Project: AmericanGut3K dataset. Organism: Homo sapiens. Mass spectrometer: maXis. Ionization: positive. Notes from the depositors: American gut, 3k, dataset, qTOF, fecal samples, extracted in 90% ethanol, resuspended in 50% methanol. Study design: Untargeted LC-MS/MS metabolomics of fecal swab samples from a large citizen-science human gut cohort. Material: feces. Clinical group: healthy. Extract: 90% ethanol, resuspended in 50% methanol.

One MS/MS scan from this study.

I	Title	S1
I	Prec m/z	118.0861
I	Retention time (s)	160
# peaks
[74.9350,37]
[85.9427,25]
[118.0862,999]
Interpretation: Ion formula probably C5H12NO2+. This scan alone may not settle the call.
